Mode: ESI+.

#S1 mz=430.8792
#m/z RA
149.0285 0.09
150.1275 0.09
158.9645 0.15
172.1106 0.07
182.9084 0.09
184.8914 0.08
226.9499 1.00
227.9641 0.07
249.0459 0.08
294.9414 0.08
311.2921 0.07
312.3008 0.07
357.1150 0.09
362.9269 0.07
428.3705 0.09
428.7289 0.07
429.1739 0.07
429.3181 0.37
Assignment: Reads as inorganic or metal-containing ion. This scan alone may not settle the call. RT = 10.6 min

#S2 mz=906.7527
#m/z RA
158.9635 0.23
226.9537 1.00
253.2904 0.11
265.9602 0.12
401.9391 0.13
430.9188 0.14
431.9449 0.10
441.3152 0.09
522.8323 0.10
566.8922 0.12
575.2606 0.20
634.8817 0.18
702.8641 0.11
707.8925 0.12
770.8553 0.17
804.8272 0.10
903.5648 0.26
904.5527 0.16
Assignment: Best ion formula, uncertain: C58H100NO6+. Much of the strong signal is not assigned to this ion. RT = 11.1 min

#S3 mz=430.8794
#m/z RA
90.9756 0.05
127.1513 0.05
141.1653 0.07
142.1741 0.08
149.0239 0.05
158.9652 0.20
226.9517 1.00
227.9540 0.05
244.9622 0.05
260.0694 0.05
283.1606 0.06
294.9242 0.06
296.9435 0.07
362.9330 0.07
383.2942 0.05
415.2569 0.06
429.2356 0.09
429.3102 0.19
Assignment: Reads as inorganic or metal-containing ion. This scan alone may not settle the call. RT = 11.1 min

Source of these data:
Organism: Cyanobacteria
MS platform: maXis
Preparation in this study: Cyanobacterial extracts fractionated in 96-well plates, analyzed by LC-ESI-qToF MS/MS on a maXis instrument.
Method: LC-ESI-qToF MS/MS, maXis
Project: Cyanobacteria
Repository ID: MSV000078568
